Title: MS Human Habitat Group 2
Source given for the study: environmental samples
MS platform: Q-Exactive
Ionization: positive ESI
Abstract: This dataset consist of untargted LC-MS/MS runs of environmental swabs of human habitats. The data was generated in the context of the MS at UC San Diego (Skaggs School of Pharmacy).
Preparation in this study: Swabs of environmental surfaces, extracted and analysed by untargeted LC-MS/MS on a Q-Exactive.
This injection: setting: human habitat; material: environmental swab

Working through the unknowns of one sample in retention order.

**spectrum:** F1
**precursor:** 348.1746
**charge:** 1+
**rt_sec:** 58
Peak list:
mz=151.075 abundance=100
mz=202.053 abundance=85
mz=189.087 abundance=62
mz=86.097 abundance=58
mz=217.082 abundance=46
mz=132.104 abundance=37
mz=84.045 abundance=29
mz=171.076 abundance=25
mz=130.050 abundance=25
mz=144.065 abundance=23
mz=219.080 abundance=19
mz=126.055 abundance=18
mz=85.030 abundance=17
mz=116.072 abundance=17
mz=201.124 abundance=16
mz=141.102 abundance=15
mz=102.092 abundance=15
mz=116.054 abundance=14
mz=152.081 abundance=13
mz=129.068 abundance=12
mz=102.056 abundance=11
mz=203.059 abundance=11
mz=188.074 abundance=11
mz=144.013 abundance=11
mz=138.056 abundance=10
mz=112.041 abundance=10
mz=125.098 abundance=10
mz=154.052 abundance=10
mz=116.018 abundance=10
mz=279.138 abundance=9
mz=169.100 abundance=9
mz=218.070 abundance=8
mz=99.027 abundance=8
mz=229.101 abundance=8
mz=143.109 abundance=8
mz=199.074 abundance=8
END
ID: Tentative formulas, best first: C16H31NO3PS+ 0.11. Small ions: 171.076 C7H11N2O3+, 144.065 C6H10NO3+, 130.050 C5H8NO3+, 126.055 C6H8NO2+, 102.092 C5H12NO+, 86.097 C5H12N+, 84.045 C4H6NO+.

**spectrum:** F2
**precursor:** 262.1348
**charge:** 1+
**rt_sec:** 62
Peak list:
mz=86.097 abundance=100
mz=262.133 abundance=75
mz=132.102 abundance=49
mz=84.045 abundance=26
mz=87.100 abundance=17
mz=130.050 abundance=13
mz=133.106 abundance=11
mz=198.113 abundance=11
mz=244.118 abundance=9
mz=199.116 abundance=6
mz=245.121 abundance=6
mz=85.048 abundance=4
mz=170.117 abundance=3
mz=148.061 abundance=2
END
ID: Not annotated.

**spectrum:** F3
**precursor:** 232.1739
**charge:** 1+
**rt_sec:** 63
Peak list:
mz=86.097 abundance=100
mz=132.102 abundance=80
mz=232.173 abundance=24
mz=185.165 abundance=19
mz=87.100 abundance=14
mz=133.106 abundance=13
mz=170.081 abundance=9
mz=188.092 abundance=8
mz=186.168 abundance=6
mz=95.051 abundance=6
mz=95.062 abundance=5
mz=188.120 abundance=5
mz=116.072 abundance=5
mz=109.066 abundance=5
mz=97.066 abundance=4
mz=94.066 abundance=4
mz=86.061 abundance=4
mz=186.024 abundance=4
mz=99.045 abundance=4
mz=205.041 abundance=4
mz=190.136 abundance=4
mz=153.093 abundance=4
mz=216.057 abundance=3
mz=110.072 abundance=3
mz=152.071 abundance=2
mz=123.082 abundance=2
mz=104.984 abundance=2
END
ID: Likely formula C11H22N2O3 ([M+H]+, ion C11H23N2O3+). Class: Carboxylic acids and derivatives. The selected precursor is its M+1 isotope peak. (p = 0.91)

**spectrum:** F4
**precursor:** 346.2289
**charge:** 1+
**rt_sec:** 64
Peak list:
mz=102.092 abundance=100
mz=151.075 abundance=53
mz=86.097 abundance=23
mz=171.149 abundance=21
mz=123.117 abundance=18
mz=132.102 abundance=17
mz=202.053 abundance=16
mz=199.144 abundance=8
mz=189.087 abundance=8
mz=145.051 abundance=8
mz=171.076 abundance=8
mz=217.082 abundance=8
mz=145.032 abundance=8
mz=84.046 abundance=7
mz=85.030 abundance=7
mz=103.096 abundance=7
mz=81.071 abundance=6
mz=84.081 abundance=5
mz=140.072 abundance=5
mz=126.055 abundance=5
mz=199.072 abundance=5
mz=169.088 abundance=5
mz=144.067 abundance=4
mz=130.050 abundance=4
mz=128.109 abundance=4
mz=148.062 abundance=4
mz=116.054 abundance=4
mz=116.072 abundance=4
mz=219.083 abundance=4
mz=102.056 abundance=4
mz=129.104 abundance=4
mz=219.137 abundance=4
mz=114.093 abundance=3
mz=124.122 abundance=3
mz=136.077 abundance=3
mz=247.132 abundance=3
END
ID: Small ions: 132.102 C6H14NO2+, 126.055 C6H8NO2+, 123.117 C9H15+, 102.092 C5H12NO+, 86.097 C5H12N+, 84.081 C5H10N+.

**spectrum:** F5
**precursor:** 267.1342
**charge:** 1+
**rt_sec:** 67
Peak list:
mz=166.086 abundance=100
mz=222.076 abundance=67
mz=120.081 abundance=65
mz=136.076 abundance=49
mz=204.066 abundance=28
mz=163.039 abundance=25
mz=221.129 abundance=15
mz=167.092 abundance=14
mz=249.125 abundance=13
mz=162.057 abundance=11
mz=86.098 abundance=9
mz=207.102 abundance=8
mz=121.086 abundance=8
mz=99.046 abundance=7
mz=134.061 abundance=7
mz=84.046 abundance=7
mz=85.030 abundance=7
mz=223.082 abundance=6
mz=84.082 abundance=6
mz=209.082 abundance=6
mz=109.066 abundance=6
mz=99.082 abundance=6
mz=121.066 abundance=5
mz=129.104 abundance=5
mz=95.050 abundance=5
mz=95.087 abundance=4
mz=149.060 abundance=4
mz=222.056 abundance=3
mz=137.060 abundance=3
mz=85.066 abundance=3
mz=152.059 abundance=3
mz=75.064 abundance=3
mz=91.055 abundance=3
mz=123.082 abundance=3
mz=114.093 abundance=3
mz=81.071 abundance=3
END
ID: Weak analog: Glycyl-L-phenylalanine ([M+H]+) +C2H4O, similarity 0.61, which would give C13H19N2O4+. Tentative formulas, best first: C13H19N2O4+ 0.89. The first would be C13H18N2O4 as [M+H]+. Assuming C13H19N2O4+: main product ions: 249.125 C13H17N2O3+, 222.076 C11H12NO4+, 221.129 C12H17N2O2+, 209.082 C11H13O4+, 207.102 C12H15O3+, 204.066 C11H10NO3+, 166.086 C9H12NO2+, 163.039 C9H7O3+, 136.076 C8H10NO+, 120.081 C8H10N+, 95.087 C7H11+. Precursor loses H2O to 249.125, C2H7N to 222.076, CH2O2 to 221.129.

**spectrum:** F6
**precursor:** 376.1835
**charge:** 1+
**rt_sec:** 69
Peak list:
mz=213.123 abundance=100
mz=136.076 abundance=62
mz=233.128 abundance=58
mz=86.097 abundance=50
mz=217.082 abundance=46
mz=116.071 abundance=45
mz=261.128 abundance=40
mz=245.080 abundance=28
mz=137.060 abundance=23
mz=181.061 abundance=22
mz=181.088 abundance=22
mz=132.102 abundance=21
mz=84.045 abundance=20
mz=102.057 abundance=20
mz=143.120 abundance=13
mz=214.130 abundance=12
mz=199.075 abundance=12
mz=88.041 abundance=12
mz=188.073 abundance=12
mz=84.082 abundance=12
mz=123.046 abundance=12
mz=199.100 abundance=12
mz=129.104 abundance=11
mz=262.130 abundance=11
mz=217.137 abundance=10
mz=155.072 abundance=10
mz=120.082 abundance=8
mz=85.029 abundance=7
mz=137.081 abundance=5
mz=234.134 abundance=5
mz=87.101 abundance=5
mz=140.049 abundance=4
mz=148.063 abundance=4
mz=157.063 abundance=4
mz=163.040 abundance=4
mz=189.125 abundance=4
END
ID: Small ions: 116.071 C5H10NO2+, 86.097 C5H12N+, 85.029 C4H5O2+, 84.045 C4H6NO+.

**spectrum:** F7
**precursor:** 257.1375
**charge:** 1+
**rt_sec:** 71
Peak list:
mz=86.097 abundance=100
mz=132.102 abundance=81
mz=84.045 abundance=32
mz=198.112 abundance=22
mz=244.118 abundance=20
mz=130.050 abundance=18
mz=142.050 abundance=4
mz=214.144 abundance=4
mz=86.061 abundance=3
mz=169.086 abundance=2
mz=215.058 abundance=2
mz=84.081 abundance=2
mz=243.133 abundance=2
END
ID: Small ions: 86.097 C5H12N+, 84.045 C4H6NO+.

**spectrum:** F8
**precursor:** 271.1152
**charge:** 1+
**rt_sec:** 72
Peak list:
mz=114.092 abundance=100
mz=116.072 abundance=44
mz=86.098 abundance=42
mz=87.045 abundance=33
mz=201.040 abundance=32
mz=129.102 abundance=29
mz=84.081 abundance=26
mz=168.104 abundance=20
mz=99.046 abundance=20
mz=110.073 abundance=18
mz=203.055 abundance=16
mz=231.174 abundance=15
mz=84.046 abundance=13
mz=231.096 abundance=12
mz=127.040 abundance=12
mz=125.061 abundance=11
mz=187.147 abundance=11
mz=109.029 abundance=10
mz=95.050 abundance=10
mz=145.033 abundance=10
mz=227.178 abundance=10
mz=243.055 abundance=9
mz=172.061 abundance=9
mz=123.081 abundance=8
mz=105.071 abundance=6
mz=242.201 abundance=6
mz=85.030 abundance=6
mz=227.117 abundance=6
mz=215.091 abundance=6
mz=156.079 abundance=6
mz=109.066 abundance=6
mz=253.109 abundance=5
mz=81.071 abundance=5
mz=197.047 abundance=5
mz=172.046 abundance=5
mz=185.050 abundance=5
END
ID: Small ions: 114.092 C6H12NO+, 87.045 C4H7O2+, 84.081 C5H10N+.

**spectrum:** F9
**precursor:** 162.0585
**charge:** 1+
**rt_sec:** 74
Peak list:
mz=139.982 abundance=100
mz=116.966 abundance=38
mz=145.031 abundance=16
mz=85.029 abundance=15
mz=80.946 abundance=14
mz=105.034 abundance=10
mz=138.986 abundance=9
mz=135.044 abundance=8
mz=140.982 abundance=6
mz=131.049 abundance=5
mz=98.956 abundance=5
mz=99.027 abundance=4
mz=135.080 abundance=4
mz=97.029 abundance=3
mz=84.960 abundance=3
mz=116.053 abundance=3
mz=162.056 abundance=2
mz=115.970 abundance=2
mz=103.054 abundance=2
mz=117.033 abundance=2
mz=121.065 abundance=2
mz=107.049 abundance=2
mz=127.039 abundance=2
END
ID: Precursor loses NH3 to 145.031. Small ions: 85.029 C4H5O2+.

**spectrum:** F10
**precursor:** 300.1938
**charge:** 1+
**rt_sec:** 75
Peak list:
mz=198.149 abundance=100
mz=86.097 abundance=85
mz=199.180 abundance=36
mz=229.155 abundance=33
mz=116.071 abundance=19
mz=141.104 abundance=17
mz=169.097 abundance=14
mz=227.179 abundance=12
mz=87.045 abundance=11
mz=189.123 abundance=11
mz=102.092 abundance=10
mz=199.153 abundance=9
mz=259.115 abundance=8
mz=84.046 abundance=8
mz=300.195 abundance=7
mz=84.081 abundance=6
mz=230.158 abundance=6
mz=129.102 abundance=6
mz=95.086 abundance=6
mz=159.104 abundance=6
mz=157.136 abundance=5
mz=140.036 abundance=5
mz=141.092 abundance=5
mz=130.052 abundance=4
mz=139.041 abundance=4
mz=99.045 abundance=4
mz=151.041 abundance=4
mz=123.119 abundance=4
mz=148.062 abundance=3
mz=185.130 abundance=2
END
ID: Small ions: 169.097 C8H13N2O2+, 116.071 C5H10NO2+, 102.092 C5H12NO+, 95.086 C7H11+, 86.097 C5H12N+, 84.081 C5H10N+.

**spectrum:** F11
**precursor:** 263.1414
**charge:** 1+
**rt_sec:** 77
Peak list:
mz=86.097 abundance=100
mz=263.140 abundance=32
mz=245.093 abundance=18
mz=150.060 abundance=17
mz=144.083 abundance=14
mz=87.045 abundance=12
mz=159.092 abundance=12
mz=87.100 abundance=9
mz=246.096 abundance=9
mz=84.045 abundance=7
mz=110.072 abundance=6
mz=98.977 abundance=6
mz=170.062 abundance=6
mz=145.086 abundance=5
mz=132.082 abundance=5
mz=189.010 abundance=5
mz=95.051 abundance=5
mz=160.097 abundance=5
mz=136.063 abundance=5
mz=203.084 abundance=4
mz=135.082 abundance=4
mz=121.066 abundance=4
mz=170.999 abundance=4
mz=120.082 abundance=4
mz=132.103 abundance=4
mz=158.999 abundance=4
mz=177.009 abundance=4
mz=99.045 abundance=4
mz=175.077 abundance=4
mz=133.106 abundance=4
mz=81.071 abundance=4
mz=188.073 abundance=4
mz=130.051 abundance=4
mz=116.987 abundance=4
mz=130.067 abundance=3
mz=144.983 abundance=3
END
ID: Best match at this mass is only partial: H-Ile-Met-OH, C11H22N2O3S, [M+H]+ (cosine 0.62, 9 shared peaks). Tentative formulas, best first: C11H23N2O3S+ 0.15. Small ions: 87.045 C4H7O2+, 86.097 C5H12N+, 84.045 C4H6NO+.

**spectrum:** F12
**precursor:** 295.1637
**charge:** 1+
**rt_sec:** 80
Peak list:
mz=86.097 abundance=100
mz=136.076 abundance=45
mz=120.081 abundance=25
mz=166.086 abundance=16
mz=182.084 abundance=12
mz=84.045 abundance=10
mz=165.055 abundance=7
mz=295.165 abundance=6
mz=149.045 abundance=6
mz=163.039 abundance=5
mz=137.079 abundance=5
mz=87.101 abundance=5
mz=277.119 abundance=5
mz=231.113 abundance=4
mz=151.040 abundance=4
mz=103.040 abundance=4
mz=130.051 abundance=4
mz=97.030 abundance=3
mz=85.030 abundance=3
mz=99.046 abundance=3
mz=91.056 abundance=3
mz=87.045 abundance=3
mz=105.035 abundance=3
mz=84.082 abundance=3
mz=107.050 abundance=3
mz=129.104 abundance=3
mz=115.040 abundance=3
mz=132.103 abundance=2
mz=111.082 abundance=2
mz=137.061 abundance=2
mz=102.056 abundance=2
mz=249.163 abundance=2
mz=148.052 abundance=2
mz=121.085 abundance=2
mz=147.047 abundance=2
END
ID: Likely formula C15H22N2O4 ([M+H]+, ion C15H23N2O4+). Class: Carboxylic acids and derivatives. (p = 0.96).
Assigned peaks: 295.165 C15H23N2O4+ (precursor) | 231.113 C13H15N2O2+ (loss of C2H8O2) | 182.084 C12H10N2+• | 166.086 C9H12NO2+ | 165.055 C9H9O3+ | 163.039 C9H7O3+ | 136.076 C8H10NO+ | 120.081 C8H10N+ | 86.097 C5H12N+ | 84.045 C4H6NO+
Possible structures for C15H22N2O4 [M+H]+ (probability): 19% H-Leu-Tyr-OH, CC(C)CC(N)C(=O)NC(Cc1ccc(O)cc1)C(=O)O | 6% Ile-Tyr, CCC(C)C(N)C(=O)NC(Cc1ccc(O)cc1)C(=O)O | 75% none of these

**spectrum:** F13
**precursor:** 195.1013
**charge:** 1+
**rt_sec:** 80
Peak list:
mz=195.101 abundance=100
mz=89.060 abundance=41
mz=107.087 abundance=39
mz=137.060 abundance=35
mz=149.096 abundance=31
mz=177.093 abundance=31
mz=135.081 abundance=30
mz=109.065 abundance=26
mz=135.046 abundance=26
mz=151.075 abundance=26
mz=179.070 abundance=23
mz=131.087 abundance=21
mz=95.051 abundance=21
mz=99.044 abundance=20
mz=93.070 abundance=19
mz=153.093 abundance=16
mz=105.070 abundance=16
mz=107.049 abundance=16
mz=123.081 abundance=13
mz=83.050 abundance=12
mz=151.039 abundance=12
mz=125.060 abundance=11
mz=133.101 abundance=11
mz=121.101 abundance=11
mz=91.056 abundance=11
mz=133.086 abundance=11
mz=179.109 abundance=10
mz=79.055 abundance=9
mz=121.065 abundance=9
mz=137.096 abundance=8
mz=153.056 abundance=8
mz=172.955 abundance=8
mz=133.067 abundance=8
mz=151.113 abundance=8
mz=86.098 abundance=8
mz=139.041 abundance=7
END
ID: Precursor loses CH2O2 to 149.096, C2H4O2 to 135.081, C2H2O3 to 121.101. Small ions: 137.096 C9H13O+, 135.081 C9H11O+, 133.101 C10H13+, 125.060 C7H9O2+, 123.081 C8H11O+, 121.101 C9H13+, 121.065 C8H9O+, 109.065 C7H9O+, 107.049 C7H7O+, 105.070 C8H9+, 99.044 C5H7O2+, 93.070 C7H9+, 89.060 C4H9O2+, 83.050 C5H7O+, 79.055 C6H7+.

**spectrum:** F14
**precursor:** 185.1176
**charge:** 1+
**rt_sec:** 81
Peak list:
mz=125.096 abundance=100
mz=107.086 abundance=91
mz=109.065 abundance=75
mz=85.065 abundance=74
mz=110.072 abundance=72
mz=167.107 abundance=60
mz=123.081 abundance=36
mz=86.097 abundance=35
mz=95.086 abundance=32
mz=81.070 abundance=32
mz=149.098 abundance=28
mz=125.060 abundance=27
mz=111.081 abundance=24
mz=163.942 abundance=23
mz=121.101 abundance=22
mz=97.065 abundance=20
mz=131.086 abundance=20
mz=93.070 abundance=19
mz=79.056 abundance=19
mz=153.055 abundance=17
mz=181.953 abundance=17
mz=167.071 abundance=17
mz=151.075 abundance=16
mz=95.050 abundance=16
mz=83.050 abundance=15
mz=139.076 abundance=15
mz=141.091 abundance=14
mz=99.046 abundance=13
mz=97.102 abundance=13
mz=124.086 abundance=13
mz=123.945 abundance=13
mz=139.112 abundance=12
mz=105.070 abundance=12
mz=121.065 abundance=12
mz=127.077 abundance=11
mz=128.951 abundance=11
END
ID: Precursor loses H2O to 167.107, 3 H2O to 131.086, C2H4O2 to 125.096, CH2O2 + H2O to 121.101. Small ions: 139.112 C9H15O+, 125.096 C8H13O+, 125.060 C7H9O2+, 123.081 C8H11O+, 121.101 C9H13+, 111.081 C7H11O+, 109.065 C7H9O+, 107.086 C8H11+, 97.102 C7H13+, 97.065 C6H9O+, 95.086 C7H11+, 95.050 C6H7O+, 93.070 C7H9+, 85.065 C5H9O+, 83.050 C5H7O+, 81.070 C6H9+.

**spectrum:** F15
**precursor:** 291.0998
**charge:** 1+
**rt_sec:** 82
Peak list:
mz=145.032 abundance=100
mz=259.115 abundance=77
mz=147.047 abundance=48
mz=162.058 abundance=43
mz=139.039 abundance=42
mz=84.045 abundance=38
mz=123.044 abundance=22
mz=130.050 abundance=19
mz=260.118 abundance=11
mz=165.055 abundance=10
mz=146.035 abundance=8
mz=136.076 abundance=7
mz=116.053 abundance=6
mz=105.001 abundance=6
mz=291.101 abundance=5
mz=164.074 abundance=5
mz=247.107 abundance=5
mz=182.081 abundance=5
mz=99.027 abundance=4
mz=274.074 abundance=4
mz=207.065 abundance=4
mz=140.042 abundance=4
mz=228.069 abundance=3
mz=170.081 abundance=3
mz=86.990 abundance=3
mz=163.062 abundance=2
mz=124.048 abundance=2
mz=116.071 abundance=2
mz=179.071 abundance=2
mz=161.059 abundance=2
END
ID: Likely formula C11H18N2O5S ([M+H]+, ion C11H19N2O5S+). This scan alone may not settle the call. (p = 0.80).
Assigned peaks: 291.101 C11H19N2O5S+ (precursor) | 274.074 C11H16NO5S+ (loss of NH3) | 182.081 C9H12NO3+ | 165.055 C9H9O3+ | 164.074 C6H14NO2S+ | 162.058 C6H12NO2S+ | 147.047 C6H11O2S+ | 145.032 C6H9O2S+ | 139.039 C7H7O3+ | 136.076 C8H10NO+ | 130.050 C5H8NO3+ | 123.044 C7H7O2+ | 116.053 C5H10NS+ | 105.001 C3H5O2S+ | 99.027 C5H7S+ | 84.045 C4H6NO+
Possible structures for C11H18N2O5S [M+H]+ (probability): 46% CC=CSCC(NC(=O)CCC(N)C(=O)O)C(=O)O | 54% none of these

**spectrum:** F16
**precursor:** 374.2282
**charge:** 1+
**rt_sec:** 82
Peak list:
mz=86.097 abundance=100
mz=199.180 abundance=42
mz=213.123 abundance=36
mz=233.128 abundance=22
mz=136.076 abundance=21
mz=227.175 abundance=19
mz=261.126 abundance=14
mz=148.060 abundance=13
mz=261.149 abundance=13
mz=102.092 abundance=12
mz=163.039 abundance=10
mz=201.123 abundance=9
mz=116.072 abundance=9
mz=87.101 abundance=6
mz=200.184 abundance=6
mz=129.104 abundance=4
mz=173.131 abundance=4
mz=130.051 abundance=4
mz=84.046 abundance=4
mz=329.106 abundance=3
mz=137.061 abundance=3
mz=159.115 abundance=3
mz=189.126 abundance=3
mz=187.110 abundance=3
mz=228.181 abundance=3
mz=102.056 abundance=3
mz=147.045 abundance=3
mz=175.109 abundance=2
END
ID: Tentatively Ile-Ile-Glu, CCC(C)C(N)C(=O)NC(C(=O)NC(CCC(=O)O)C(=O)O)C(C)CC or a related isomer (C17H31N3O6, [M+H]+). This scan alone may not settle the call. (p = 0.50).
Assigned peaks: 261.149 C16H21O3+ | 227.175 C12H23N2O2+ | 213.123 C10H17N2O3+ | 201.123 C9H17N2O3+ | 199.180 C11H23N2O+ | 163.039 C9H7O3+ | 148.060 C5H10NO4+ | 136.076 C8H10NO+ | 102.092 C5H12NO+ | 86.097 C5H12N+
Possible structures for C17H31N3O6 [M+H]+ (probability): 15% Ile-Ile-Glu, CCC(C)C(N)C(=O)NC(C(=O)NC(CCC(=O)O)C(=O)O)C(C)CC | 9% Leu-Leu-Glu, CC(C)CC(N)C(=O)NC(CC(C)C)C(=O)NC(CCC(=O)O)C(=O)O | 6% Ile-Leu-Glu, CCC(C)C(N)C(=O)NC(CC(C)C)C(=O)NC(CCC(=O)O)C(=O)O | 4% Leu-Ile-Glu, CCC(C)C(NC(=O)C(N)CC(C)C)C(=O)NC(CCC(=O)O)C(=O)O | 66% none of these
